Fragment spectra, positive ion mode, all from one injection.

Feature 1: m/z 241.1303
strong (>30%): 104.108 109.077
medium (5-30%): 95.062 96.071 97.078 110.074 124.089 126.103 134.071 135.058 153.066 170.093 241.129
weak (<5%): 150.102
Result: Likely Anserine, Cn1cncc1CC(NC(=O)CCN)C(=O)O (C10H16N4O3, [M+H]+). (p = 0.82). It comes off at 14 s.
Annotated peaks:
- 95.062 C5H7N2+ from *Cc1cncn1C
- 104.108 C5H14NO+ loss of C5H3N3O2
- 109.077 C6H9N2+ loss of C4H8N2O3
- 126.103 C6H12N3+ loss of C4H5NO3
- 153.066 C7H9N2O2+ from *C(Cc1cncn1C)C(=O)O
- 170.093 C7H12N3O2+ from *NC(Cc1cncn1C)C(=O)O
- 241.129 C10H17N4O3+ precursor
Structure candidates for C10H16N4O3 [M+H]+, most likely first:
- Anserine, Cn1cncc1CC(NC(=O)CCN)C(=O)O 0.82
- Balenine, Cn1cnc(CC(NC(=O)CCN)C(=O)O)c1 0.03
- other 0.15

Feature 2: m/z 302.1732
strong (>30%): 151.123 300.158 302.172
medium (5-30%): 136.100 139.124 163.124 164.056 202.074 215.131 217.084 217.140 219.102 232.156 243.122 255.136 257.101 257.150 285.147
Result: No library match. Tentative formulas, best first: C14H20N7O+, score 0.09. Neutral losses: NH3 to 285.147. Fragments with one fitting formula: 163.124 C10H15N2+, 151.123 C9H15N2+, 139.124 C8H15N2+. It comes off at 191 s.

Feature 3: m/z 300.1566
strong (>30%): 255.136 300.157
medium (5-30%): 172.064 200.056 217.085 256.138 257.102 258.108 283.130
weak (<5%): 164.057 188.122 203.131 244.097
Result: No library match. Tentative formulas, best first: C13H22N3O5+, score 0.61. Top candidate: [M+H]+ of C13H21N3O5. Assuming C13H22N3O5+: fragment formulas: 283.130 C13H19N2O5+, 255.136 C12H19N2O4+, 200.056 C8H10NO5+, 164.057 C5H10NO5+. Neutral losses: NH3 to 283.130, CH3NO to 255.136. It comes off at 193 s.

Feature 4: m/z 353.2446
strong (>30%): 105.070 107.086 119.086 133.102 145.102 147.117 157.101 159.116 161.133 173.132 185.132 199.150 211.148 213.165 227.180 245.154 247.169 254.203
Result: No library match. No formula scored well. Fragments with one fitting formula: 161.133 C12H17+, 157.101 C12H13+, 145.102 C11H13+, 133.102 C10H13+, 119.086 C9H11+, 107.086 C8H11+, 105.070 C8H9+. It comes off at 342 s.

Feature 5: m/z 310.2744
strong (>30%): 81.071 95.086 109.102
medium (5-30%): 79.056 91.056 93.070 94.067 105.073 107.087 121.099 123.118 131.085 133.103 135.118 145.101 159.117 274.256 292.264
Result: Composition C19H36NO2+; not identified further. This scan alone may not settle the call. (p = 0.98). It comes off at 384 s.
Annotated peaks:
- 81.071 C6H9+
- 93.070 C7H9+
- 95.086 C7H11+
- 107.087 C8H11+
- 109.102 C8H13+
- 131.085 C10H11+ loss of C9H25NO2
- 133.103 C10H13+ loss of C9H23NO2
- 135.118 C10H15+ loss of C9H21NO2
- 145.101 C11H13+ loss of C8H23NO2
- 159.117 C12H15+ loss of C7H21NO2
- 292.264 C19H34NO+ loss of H2O

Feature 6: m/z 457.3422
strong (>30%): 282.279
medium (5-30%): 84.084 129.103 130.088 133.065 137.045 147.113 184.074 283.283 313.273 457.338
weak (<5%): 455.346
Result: Composition C28H45N2O3+; not identified further. This scan alone may not settle the call. It comes off at 399 s.

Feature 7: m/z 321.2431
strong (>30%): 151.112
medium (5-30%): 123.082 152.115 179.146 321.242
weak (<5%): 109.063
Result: Composition C20H33O3+; not identified further. This scan alone may not settle the call. (p = 0.98). It comes off at 428 s.
Annotated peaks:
- 123.082 C8H11O+ loss of C12H22O2
- 151.112 C10H15O+ loss of C10H18O2
- 321.242 C20H33O3+ precursor

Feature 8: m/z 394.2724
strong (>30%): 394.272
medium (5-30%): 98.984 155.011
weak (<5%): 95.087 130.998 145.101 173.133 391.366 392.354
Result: Tentatively the lipid NAE 22:6 (C24H37NO2, [M+Na]+). This ion alone may not settle the call. (p = 0.64). It comes off at 464 s.
Annotated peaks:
- 95.087 C7H11+
- 145.101 C11H13+
- 173.133 C13H17+
- 394.272 C24H37NNaO2+ precursor

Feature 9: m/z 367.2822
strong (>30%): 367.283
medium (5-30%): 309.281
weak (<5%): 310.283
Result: Best ion formula, uncertain: C20H40NaO4+. This ion alone may not settle the call. (p = 0.66). It comes off at 484 s.
Annotated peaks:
- 309.281 C20H37O2+ loss of H3NaO2
- 367.283 C20H40NaO4+ precursor

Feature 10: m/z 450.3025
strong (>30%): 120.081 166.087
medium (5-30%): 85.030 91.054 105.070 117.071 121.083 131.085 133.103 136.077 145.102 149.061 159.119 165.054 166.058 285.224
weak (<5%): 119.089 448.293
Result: Tentatively the lipid FA 20:5 amide of phenylalanine (C29H39NO3, [M+H]+). (p = 0.67). It comes off at 493 s.
Annotated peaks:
- 85.030 C4H5O2+
- 91.054 C7H7+
- 105.070 C8H9+
- 120.081 C8H10N+
- 133.103 C10H13+
- 136.077 C8H10NO+
- 145.102 C11H13+
- 149.061 C9H9O2+
- 166.087 C9H12NO2+

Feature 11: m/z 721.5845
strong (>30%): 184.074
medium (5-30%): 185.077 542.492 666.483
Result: Tentatively the lipid PC O-31:1 (C39H78NO7P, [M+NH4]+). (p = 0.53). It comes off at 528 s.

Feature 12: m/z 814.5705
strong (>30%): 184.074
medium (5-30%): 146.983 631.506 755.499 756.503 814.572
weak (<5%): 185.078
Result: Best ion formula, uncertain: C46H82NNaO7P+. This ion alone may not settle the call. (p = 0.76). It comes off at 528 s.
Annotated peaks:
- 146.983 C2H5NaO4P+
- 755.499 C43H73NaO7P+ loss of C3H9N
- 814.572 C46H82NNaO7P+ precursor

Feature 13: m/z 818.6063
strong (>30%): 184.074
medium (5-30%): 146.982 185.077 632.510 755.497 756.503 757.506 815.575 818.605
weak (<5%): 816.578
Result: Likely formula C48H84NO7P ([M+H]+, ion C48H85NO7P+). (p = 0.75). It comes off at 534 s.

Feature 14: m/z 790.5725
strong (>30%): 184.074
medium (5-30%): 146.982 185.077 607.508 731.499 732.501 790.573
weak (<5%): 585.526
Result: Best ion formula, uncertain: C44H82NNaO7P+. (p = 0.74). It comes off at 572 s.
Annotated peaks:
- 146.982 C2H5NaO4P+
- 731.499 C41H73NaO7P+ loss of C3H9N
- 790.573 C44H82NNaO7P+ precursor

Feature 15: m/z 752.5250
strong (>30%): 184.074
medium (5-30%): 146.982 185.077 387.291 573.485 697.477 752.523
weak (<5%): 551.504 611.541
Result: Best ion formula, uncertain: C42H75NO8P+. This scan alone may not settle the call. (p = 0.65). It comes off at 603 s.
Annotated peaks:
- 387.291 C25H39O3+
- 551.504 C35H67O4+
- 611.541 C41H71O3+ loss of CH4NO5P
- 752.523 C42H75NO8P+ precursor

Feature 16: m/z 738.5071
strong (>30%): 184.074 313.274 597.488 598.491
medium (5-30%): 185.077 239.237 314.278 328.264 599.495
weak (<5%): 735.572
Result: Composition C41H73NO8P+; not identified further. (p = 1.00). It comes off at 631 s.
Annotated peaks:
- 313.274 C19H37O3+
- 328.264 C22H34NO+

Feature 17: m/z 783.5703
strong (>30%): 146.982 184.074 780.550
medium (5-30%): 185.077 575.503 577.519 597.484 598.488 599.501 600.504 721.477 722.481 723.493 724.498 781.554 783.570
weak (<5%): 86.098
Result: Composition C42H82NNaO8P+; not identified further. Likely class: Glycerophospholipids. The selected precursor is its M+1 isotope peak. (p = 0.97). It comes off at 632 s.

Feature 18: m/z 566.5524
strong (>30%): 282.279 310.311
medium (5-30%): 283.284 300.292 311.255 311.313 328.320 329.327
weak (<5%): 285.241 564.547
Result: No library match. Tentative formulas, best first: C36H72NO3+, score 0.71. Top candidate: [M+H]+ of C36H71NO3. Assuming C36H72NO3+: fragments: 310.311 C20H40NO+, 300.292 C18H38NO2+, 282.279 C18H36NO+. It comes off at 641 s.

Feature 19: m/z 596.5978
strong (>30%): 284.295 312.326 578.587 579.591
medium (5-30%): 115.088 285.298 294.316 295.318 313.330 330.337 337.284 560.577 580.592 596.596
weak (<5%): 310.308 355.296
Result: Tentatively the lipid Cer 38:0;O2 (C38H77NO3, [M+H]+). (p = 0.60). It comes off at 643 s.
Annotated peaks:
- 284.295 C18H38NO+
- 294.316 C20H40N+
- 312.326 C20H42NO+
- 330.337 C20H44NO2+
- 560.577 C38H74NO+ loss of 2 H2O
- 578.587 C38H76NO2+ loss of H2O
- 596.596 C38H78NO3+ precursor

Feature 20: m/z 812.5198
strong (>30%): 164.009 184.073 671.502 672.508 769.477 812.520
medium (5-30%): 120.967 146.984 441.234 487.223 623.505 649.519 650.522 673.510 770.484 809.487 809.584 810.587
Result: Composition C45H76NNaO8P+; not identified further. It comes off at 678 s.

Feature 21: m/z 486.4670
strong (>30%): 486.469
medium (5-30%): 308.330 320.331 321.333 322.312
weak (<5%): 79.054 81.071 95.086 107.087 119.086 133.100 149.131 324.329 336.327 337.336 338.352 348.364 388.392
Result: Best ion formula, uncertain: C33H60NO+. This scan alone may not settle the call. It comes off at 690 s.

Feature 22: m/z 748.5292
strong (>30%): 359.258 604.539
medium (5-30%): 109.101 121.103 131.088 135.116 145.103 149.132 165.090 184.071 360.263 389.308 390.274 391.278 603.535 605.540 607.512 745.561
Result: Composition C43H75NO7P+; not identified further. It comes off at 691 s.

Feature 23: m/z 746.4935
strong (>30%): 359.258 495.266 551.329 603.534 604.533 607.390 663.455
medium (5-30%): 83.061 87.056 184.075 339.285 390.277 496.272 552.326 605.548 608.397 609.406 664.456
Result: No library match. No formula scored well. Fragments with one fitting formula: 87.056 C3H7N2O+, 83.061 C4H7N2+. It comes off at 710 s.

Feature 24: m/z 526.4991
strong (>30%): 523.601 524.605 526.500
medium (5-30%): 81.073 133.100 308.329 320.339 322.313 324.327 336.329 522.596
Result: Best ion formula, uncertain: C36H64NO+. This scan alone may not settle the call. Some main peaks are unassigned, so the spectrum may be mixed. It comes off at 721 s.

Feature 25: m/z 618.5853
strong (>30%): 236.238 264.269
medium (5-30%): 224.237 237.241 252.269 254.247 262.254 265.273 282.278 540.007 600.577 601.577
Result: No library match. Tentative formulas, best first: C40H76NO3+, score 0.64. Top candidate: [M+H]+ of C40H75NO3. Assuming C40H76NO3+: assigned ions: 264.269 C18H34N+, 262.254 C18H32N+, 252.269 C17H34N+, 236.238 C16H30N+, 224.237 C15H30N+. Neutral losses: H2O to 600.577. It comes off at 730 s.

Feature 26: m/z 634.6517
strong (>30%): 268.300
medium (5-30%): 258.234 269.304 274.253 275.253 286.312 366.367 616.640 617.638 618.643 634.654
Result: Likely formula C42H83NO2 ([M+H]+, ion C42H84NO2+). This scan alone may not settle the call. (p = 0.90). It comes off at 731 s.
Annotated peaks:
- 268.300 C18H38N+
- 286.312 C18H40NO+
- 616.640 C42H82NO+ loss of H2O
- 634.654 C42H84NO2+ precursor
Structure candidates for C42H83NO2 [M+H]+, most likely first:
- CCCCCCCCC=CCCCCCCCCCCCCCC(=O)NCCCCCCCCCCCCCCCCCCO (in silico) 0.05
- N-[(2S,3R)-3-hydroxyoctadecan-2-yl]tetracos-15-enamide, CCCCCCCCC=CCCCCCCCCCCCCCC(=O)NC(C)C(O)CCCCCCCCCCCCCCC 0.05
- CCCCCCCCC=CCCCCCCCCNC(=O)CCCCCCCCCCCCCCCCCCCCCCCO (in silico) 0.05
- other 0.85

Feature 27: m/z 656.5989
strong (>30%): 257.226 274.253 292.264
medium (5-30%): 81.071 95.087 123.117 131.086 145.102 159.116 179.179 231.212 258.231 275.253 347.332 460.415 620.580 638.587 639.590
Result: Tentatively the lipid Cer 43:5;O2 (C43H77NO3, [M+H]+). (p = 0.63). It comes off at 734 s.
Annotated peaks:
- 81.071 C6H9+
- 95.087 C7H11+
- 123.117 C9H15+
- 131.086 C10H11+
- 145.102 C11H13+
- 231.212 C17H27+
- 274.253 C19H32N+
- 292.264 C19H34NO+
- 347.332 C24H43O+
- 460.415 C30H54NO2+ loss of C13H24O
- 620.580 C43H74NO+ loss of 2 H2O
- 638.587 C43H76NO2+ loss of H2O

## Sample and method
Source given for the study: food metagenome
MS platform: maXis
Material: food and beverage
Extract: ethanol
Method: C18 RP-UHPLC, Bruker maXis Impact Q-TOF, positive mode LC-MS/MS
Title: Global Foodomics dataset 3500
